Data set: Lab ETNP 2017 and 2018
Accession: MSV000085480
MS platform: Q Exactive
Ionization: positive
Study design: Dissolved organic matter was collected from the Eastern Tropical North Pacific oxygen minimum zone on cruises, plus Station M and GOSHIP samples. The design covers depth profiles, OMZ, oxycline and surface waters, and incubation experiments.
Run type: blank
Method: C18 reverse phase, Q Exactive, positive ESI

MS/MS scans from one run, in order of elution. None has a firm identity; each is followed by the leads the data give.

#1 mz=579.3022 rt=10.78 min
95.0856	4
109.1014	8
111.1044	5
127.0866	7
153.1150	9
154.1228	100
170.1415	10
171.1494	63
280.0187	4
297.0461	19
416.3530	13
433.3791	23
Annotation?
By mass alone: 171.1494 C9H19N2O+, 154.1228 C9H16NO+, 127.0866 C6H11N2O+, 109.1014 C8H13+. No confident formula. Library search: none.

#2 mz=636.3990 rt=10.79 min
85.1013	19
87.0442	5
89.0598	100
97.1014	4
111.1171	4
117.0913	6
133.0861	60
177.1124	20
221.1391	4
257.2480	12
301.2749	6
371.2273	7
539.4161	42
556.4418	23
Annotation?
[M+NH4]+ of C28H58O12S; probably CCCCCCCCCCCCOCCOCCOCCOCCOCCOCCOCCOCCOS(=O)(=O)O or a near isomer. Class: Organic sulfuric acids and derivatives. Confidence 0.72.
Fragment ions: m/z 85.1013 C6H13+; m/z 87.0442 C4H7O2+; m/z 89.0598 C4H9O2+; m/z 117.0913 C6H13O2+; m/z 133.0861 C6H13O3+; m/z 177.1124 C8H17O4+; m/z 257.2480 C16H33O2+; m/z 301.2749 C18H37O3+; m/z 371.2273 C16H35O9+; m/z 539.4161 C28H59O9+ (H3NO3S lost)
Possible structures for C28H58O12S [M+NH4]+ (probability): CCCCCCCCCCCCOCCOCCOCCOCCOCCOCCOCCOCCOS(=O)(=O)O (0.72); not listed (0.28)

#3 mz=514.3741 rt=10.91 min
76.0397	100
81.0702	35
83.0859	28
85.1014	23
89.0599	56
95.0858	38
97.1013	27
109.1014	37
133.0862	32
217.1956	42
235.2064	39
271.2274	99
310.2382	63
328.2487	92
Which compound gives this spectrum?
Ion C28H52NO7+, likely [M+H]+ of C28H51NO7; structure open. Class: Carboxylic acids and derivatives. Confidence 0.85.
Fragment ions: m/z 76.0397 C2H6NO2+; m/z 81.0702 C6H9+; m/z 83.0859 C6H11+; m/z 85.1014 C6H13+; m/z 95.0858 C7H11+; m/z 97.1013 C7H13+; m/z 109.1014 C8H13+; m/z 217.1956 C16H25+; m/z 235.2064 C16H27O+; m/z 271.2274 C16H31O3+; m/z 310.2382 C18H32NO3+; m/z 328.2487 C18H34NO4+ (C10H18O3 lost)

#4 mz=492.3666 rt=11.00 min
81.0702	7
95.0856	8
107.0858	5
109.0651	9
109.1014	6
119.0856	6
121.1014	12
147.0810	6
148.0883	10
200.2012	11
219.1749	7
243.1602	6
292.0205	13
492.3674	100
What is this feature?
Composition C27H51NNaO5+; not identified further. Another ion of the same compound would help confirm this. Confidence 0.95.
Fragment ions: m/z 81.0702 C6H9+; m/z 95.0856 C7H11+; m/z 107.0858 C8H11+; m/z 109.0651 C7H9O+; m/z 109.1014 C8H13+; m/z 119.0856 C9H11+; m/z 121.1014 C9H13+; m/z 147.0810 C10H11O+; m/z 148.0883 C10H12O+•; m/z 200.2012 C12H26NO+; m/z 219.1749 C15H23O+; m/z 243.1602 C13H23O4+; m/z 492.3674 C27H51NNaO5+ precursor

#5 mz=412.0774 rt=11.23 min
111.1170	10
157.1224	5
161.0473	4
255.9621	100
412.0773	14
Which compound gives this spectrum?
Candidate ion formulas, none certain: C10H24NO12P2+ (score 0.74, explains 91%); C22H19ClNO3S+ (score 0.08, explains 86%). Assuming C10H24NO12P2+: fragment formulas: 255.9621 CH8NO10P2+, 157.1224 C9H17O2+, 111.1170 C8H15+. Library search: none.

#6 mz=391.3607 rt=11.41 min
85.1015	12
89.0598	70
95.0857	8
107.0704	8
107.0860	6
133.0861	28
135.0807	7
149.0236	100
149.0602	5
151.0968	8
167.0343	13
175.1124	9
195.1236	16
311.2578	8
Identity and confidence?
Best ion formula, uncertain: C22H48NO4+. The selected precursor is its M+1 isotope peak.

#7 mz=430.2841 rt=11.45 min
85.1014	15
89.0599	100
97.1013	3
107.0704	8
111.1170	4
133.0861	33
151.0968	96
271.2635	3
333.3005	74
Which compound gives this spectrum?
[M+NH4]+ of C19H40O7S; probably 2-[2-(2-tridecoxyethoxy)ethoxy]ethyl hydrogen sulfate, CCCCCCCCCCCCCOCCOCCOCCOS(=O)(=O)O or a near isomer. Confidence 0.73.
Fragment ions: m/z 85.1014 C6H13+; m/z 89.0599 C4H9O2+; m/z 107.0704 C4H11O3+; m/z 111.1170 C8H15+; m/z 133.0861 C6H13O3+; m/z 151.0968 C6H15O4+; m/z 333.3005 C19H41O4+ (H3NO3S lost)
Possible structures for C19H40O7S [M+NH4]+ (probability): 2-[2-(2-tridecoxyethoxy)ethoxy]ethyl hydrogen sulfate, CCCCCCCCCCCCCOCCOCCOCCOS(=O)(=O)O (0.73); not listed (0.27)

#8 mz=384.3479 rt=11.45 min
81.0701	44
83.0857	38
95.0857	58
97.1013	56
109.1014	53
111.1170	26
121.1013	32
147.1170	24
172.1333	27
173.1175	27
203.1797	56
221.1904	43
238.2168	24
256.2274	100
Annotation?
Composition C23H46NO3+; not identified further. This scan alone may not settle the call. Confidence 0.96.
Fragment ions: m/z 81.0701 C6H9+; m/z 83.0857 C6H11+; m/z 95.0857 C7H11+; m/z 97.1013 C7H13+; m/z 109.1014 C8H13+; m/z 111.1170 C8H15+; m/z 121.1013 C9H13+; m/z 147.1170 C11H15+; m/z 172.1333 C9H18NO2+; m/z 173.1175 C9H17O3+; m/z 203.1797 C15H23+ (C8H23NO3 lost); m/z 238.2168 C15H28NO+ (C8H18O2 lost); m/z 256.2274 C15H30NO2+ (C8H16O lost)

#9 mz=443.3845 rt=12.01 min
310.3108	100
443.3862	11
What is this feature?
Ion C25H51N2O4+, likely [M+H]+ of C25H50N2O4; structure open. Confidence 0.72.
Fragment ions: m/z 310.3108 C20H40NO+ (C5H11NO3 lost); m/z 443.3862 C25H51N2O4+ precursor

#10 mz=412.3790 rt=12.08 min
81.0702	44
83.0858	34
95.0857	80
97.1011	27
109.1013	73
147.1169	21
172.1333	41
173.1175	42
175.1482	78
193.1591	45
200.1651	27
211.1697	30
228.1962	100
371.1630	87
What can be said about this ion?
Ion C25H50NO3+, likely [M+H]+ of C25H49NO3; structure open. This scan alone may not settle the call. Confidence 0.73.
Fragment ions: m/z 81.0702 C6H9+; m/z 83.0858 C6H11+; m/z 95.0857 C7H11+; m/z 97.1011 C7H13+; m/z 109.1013 C8H13+; m/z 147.1169 C11H15+; m/z 172.1333 C9H18NO2+; m/z 173.1175 C9H17O3+; m/z 175.1482 C13H19+; m/z 193.1591 C13H21O+; m/z 200.1651 C11H22NO2+; m/z 211.1697 C13H23O2+; m/z 228.1962 C13H26NO2+ (C12H24O lost)

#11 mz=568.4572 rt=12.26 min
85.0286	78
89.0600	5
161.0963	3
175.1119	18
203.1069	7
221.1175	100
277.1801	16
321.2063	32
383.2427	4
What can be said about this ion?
Ion C33H62NO6+, likely [M+NH4]+ of C33H58O6; structure open. Confidence 0.86.
Fragment ions: m/z 85.0286 C4H5O2+; m/z 175.1119 C12H15O+; m/z 203.1069 C13H15O2+; m/z 221.1175 C13H17O3+; m/z 277.1801 C17H25O3+

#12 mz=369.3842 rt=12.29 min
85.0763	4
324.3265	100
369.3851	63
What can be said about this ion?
[M+H]+ of C23H48N2O; a weak lead is Stearamidopropyl dimethylamine, CCCCCCCCCCCCCCCCCC(=O)NCCCN(C)C or something close to it. Class: Fatty Acyls. Confidence 0.54.
Fragment ions: m/z 324.3265 C21H42NO+ (C2H7N lost); m/z 369.3851 C23H49N2O+ precursor
Possible structures for C23H48N2O [M+H]+ (probability): Stearamidopropyl dimethylamine, CCCCCCCCCCCCCCCCCC(=O)NCCCN(C)C (0.54); not listed (0.46)

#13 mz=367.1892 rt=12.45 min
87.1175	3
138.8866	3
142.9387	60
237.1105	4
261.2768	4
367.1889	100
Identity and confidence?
Best ion formula, uncertain: C17H36O2PS2+. Confidence 0.64.
Fragment ions: m/z 142.9387 CH4O2PS2+; m/z 367.1889 C17H36O2PS2+ precursor
